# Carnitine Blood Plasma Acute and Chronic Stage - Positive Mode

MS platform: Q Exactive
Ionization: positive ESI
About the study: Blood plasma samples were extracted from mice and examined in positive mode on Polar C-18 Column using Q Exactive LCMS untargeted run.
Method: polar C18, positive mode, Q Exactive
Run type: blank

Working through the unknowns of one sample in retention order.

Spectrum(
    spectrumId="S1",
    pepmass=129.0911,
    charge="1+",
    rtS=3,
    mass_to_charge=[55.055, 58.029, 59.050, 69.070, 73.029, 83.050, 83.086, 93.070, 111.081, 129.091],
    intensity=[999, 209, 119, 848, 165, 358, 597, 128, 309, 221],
    ion=["C4H7+ (loss of C3H6O2)", "", "C3H7O+ (loss of C4H6O)", "C5H9+ (loss of C2H4O2)", "C3H5O2+ (loss of C4H8)", "C5H7O+ (loss of C2H6O)", "C6H11+ (loss of CH2O2)", "C7H9+ (loss of 2 H2O)", "C7H11O+ (loss of H2O)", "C7H13O2+ (precursor)"]
)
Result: Ion C7H13O2+, likely [M+H]+ of C7H12O2; structure open.

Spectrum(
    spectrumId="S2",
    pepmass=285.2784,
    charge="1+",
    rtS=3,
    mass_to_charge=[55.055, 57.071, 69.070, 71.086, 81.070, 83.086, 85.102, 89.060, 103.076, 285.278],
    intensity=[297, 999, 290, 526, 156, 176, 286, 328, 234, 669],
    ion=["C4H7+", "C4H9+", "C5H9+", "C5H11+", "C6H9+", "C6H11+", "C6H13+", "", "C5H11O2+", "C18H37O2+ (precursor)"]
)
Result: Tentatively stearic acid, CCCCCCCCCCCCCCCCCC(=O)O or a related isomer (C18H36O2, [M+H]+). Likely class: Fatty Acyls.
Chance of each structure for C18H36O2 [M+H]+: stearic acid, CCCCCCCCCCCCCCCCCC(=O)O 52% | ethyl hexadecanoate, CCCCCCCCCCCCCCCC(=O)OCC 6% | none of these 42%

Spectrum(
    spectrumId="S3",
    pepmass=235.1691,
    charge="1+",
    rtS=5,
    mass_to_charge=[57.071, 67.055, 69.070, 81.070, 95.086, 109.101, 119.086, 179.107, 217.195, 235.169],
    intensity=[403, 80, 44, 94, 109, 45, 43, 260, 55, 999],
    ion=["C4H9+", "C5H7+", "C5H9+", "C6H9+", "C7H11+", "C8H13+", "C9H11+", "C11H15O2+ (loss of C4H8)", "", "C15H23O2+ (precursor)"]
)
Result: Tentatively 3,5-Ditert-butyl-4-hydroxybenzaldehyde, CC(C)(C)c1cc(C=O)cc(C(C)(C)C)c1O or a related isomer (C15H22O2, [M+H]+).
Chance of each structure for C15H22O2 [M+H]+: 3,5-Ditert-butyl-4-hydroxybenzaldehyde, CC(C)(C)c1cc(C=O)cc(C(C)(C)C)c1O 37% | 3,5-Di-tert-butylsalicylaldehyde, CC(C)(C)c1cc(C=O)c(O)c(C(C)(C)C)c1 12% | none of these 51%

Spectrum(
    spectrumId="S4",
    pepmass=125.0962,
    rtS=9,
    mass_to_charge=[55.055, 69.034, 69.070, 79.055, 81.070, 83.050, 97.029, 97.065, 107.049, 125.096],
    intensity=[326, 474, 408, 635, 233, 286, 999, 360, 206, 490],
    ion=["C4H7+ (loss of C4H6O)", "C4H5O+ (loss of C4H8)", "C5H9+ (loss of C3H4O)", "C6H7+ (loss of C2H6O)", "C6H9+ (loss of C2H4O)", "C5H7O+ (loss of C3H6)", "", "C6H9O+ (loss of C2H4)", "", "C8H13O+ (precursor)"]
)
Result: The ion is C8H13O+.

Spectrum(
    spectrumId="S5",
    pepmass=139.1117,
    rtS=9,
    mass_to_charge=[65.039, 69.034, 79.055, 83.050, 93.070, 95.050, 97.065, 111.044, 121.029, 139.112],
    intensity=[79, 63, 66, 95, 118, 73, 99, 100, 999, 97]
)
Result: The ion is C9H15O+. Much of the strong signal is not assigned to this ion.

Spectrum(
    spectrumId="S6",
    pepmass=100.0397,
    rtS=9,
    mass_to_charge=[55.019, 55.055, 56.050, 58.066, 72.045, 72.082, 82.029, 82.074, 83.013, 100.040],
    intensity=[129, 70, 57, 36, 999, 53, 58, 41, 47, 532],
    ion=["C3H3O+ (loss of CH3NO)", "", "C3H6N+ (loss of CO2)", "", "C3H6NO+ (loss of CO)", "", "C4H4NO+ (loss of H2O)", "", "C4H3O2+ (loss of NH3)", "C4H6NO2+ (precursor)"]
)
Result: Tentatively Succinimide, O=C1CCC(=O)N1 (C4H5NO2, [M+H]+).
Chance of each structure for C4H5NO2 [M+H]+: Succinimide, O=C1CCC(=O)N1 56% | 5-iminooxolan-2-one, N=C1CCC(=O)O1 12% | none of these 32%

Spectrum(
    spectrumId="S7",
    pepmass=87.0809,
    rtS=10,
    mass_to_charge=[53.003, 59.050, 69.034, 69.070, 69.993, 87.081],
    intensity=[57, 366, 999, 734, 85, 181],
    ion=["", "C3H7O+ (loss of C2H4)", "", "C5H9+ (loss of H2O)", "", "C5H11O+ (precursor)"]
)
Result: Ion C5H11O+, likely [M+H]+ of C5H10O; structure open. Likely class: Organooxygen compounds.
Chance of each structure for C5H10O [M+H]+: 2-methyl-3-buten-2-ol, C=CC(C)(C)O 36% | Cyclopentanol, OC1CCCC1 8% | 2-Pentanone, CCCC(C)=O 3% | Isovaleraldehyde, CC(C)CC=O 3% | 2-methylbutanal, CCC(C)C=O 3% | none of these 47%

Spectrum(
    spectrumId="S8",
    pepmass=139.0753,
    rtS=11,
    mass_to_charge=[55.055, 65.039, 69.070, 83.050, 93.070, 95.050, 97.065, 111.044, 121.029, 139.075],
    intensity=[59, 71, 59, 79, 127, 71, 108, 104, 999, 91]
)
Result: The ion is C8H11O2+. Much of the strong signal is not assigned to this ion.

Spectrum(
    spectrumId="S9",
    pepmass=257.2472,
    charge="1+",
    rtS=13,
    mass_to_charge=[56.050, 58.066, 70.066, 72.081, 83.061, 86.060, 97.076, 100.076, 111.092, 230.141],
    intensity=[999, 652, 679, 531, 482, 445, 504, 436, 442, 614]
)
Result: By mass alone: 56.050 C3H6N+.

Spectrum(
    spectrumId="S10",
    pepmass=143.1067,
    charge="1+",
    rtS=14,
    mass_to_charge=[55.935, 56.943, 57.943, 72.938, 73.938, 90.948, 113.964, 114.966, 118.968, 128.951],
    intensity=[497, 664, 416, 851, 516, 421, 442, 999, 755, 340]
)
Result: Not annotated.

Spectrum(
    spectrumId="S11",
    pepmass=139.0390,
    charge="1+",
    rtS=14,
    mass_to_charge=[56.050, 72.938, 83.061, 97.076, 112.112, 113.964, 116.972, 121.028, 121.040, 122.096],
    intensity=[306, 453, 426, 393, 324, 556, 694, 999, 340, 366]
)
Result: Precursor loses H2O to 121.028.

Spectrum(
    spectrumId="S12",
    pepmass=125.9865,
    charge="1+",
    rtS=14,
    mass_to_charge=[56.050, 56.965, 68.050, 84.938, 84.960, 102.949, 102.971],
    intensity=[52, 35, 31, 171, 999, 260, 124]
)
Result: Likely inorganic or metal-containing ion.

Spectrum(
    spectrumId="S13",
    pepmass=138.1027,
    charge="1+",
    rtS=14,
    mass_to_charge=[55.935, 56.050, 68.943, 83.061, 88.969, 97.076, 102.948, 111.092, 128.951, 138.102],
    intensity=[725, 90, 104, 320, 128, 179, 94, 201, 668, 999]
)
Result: Ion C7H12N3+, likely [M+H]+ of C7H11N3; structure open.

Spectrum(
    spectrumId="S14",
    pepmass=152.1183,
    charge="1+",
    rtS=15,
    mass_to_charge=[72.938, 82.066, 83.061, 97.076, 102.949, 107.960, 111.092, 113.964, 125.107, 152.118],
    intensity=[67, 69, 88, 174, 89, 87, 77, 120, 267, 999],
    ion=["", "C5H8N+ (loss of C3H6N2)", "C4H7N2+ (loss of C4H7N)", "C5H9N2+ (loss of C3H5N)", "", "", "C6H11N2+ (loss of C2H3N)", "", "C7H13N2+ (loss of HCN)", "C8H14N3+ (precursor)"]
)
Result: Ion C8H14N3+, likely [M+H]+ of C8H13N3; structure open.
Chance of each structure for C8H13N3 [M+H]+: 1,5-diazabicyclo[3.2.2]nonane-6-carbonitrile, N#CC1CN2CCCN1CC2 18% | none of these 82%

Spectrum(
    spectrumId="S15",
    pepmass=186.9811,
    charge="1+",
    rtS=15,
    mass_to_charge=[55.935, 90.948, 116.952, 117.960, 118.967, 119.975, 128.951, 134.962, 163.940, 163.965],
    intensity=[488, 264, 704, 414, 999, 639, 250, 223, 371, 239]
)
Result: Likely inorganic or metal-containing ion.

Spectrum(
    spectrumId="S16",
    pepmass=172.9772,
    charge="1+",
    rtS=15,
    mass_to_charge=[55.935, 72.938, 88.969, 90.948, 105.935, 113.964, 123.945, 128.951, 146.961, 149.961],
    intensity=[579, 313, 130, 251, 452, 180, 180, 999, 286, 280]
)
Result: Likely inorganic or metal-containing ion.

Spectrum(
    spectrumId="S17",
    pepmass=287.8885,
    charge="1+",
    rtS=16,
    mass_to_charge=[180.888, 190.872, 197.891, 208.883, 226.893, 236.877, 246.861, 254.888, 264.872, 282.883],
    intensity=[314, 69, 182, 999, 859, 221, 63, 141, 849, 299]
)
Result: Likely inorganic or metal-containing ion.

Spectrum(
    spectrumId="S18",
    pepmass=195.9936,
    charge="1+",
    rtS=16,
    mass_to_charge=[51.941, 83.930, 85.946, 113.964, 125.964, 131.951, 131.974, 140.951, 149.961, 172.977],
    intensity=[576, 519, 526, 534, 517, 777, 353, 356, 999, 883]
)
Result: Likely inorganic or metal-containing ion.

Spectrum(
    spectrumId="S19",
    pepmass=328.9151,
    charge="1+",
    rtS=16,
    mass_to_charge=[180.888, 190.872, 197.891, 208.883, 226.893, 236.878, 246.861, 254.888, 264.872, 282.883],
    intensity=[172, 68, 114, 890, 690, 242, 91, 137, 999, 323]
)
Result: Likely inorganic or metal-containing ion.

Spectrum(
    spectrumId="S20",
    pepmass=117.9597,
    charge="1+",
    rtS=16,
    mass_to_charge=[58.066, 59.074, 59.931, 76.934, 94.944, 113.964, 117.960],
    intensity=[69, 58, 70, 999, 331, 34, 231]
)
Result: Likely inorganic or metal-containing ion.

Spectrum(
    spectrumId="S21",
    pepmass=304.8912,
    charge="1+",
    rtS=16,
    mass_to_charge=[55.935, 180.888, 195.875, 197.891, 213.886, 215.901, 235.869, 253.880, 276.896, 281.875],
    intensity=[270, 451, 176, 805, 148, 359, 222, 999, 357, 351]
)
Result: Likely inorganic or metal-containing ion.

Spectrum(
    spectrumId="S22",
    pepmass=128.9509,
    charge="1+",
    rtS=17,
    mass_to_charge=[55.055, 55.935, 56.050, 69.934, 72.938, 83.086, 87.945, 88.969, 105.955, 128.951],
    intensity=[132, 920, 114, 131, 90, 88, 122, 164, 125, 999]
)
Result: Likely inorganic or metal-containing ion.

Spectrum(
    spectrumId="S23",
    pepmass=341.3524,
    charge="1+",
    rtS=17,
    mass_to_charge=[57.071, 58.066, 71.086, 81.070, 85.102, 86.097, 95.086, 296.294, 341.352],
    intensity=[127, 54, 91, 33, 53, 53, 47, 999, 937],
    ion=["C4H9+", "C3H8N+", "C5H11+", "", "C6H13+", "C5H12N+", "C7H11+", "C19H38NO+ (loss of C2H7N)", "C21H45N2O+ (precursor)"]
)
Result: Tentatively N-[3-(dimethylamino)propyl]hexadecanamide, CCCCCCCCCCCCCCCC(=O)NCCCN(C)C or a related isomer (C21H44N2O, [M+H]+). Likely class: Fatty Acyls.
Chance of each structure for C21H44N2O [M+H]+: N-[3-(dimethylamino)propyl]hexadecanamide, CCCCCCCCCCCCCCCC(=O)NCCCN(C)C 67% | none of these 33%

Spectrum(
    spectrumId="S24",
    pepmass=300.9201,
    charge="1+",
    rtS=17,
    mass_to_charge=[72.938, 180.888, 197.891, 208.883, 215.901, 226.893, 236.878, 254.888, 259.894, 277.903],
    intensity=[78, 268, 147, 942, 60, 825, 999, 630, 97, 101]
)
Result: Likely inorganic or metal-containing ion.

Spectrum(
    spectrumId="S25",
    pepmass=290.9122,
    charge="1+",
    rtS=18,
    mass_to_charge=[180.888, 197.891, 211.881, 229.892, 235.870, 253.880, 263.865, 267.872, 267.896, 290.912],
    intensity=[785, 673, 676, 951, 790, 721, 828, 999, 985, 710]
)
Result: Likely inorganic or metal-containing ion.

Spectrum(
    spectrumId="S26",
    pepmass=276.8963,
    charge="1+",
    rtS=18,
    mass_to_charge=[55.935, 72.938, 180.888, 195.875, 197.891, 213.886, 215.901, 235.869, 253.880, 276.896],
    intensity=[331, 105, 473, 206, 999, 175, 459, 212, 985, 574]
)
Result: Likely inorganic or metal-containing ion.

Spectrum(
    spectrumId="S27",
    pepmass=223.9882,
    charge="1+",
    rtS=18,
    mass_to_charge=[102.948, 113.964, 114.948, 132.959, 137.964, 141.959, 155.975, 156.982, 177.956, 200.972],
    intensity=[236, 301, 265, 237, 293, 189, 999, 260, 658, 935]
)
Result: Likely inorganic or metal-containing ion.

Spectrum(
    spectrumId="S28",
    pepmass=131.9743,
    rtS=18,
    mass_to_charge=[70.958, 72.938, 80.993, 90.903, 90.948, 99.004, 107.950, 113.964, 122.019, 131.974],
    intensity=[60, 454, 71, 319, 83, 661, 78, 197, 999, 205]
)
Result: Likely inorganic or metal-containing ion.

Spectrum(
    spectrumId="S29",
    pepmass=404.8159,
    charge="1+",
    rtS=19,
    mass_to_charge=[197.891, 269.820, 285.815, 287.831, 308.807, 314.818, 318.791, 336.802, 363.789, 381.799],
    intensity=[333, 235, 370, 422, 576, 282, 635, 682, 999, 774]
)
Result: Likely inorganic or metal-containing ion.

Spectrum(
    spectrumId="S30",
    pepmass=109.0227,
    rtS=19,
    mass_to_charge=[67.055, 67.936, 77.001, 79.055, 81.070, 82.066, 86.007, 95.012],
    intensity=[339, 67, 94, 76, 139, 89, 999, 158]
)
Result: No annotation.

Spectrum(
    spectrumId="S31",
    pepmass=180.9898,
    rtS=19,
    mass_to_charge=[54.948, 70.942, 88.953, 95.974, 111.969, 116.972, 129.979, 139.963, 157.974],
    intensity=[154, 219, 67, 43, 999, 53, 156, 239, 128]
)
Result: Likely inorganic or metal-containing ion.

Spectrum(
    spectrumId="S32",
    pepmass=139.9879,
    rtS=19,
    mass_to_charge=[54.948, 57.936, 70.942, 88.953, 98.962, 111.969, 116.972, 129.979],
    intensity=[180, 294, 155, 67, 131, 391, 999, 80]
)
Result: Likely inorganic or metal-containing ion.

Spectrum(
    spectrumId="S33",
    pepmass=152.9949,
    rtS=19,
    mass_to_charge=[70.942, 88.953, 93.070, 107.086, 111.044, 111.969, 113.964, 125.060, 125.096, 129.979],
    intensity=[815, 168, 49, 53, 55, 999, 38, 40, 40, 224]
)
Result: No confident match or formula.

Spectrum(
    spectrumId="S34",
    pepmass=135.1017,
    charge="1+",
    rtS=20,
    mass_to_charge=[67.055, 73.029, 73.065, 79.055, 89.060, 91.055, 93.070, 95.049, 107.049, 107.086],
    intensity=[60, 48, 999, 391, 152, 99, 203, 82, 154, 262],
    ion=["C5H7+ (loss of CH8O3)", "C3H5O2+ (loss of C3H10O)", "C4H9O+ from *CCOCC", "", "C4H9O2+ (loss of C2H6O)", "", "", "", "", ""]
)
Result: Likely 2-(2-Ethoxyethoxy)ethanol, CCOCCOCCO (C6H14O3, [M+H]+). Likely class: Organooxygen compounds.
Chance of each structure for C6H14O3 [M+H]+: 2-(2-Ethoxyethoxy)ethanol, CCOCCOCCO 77% | none of these 23%
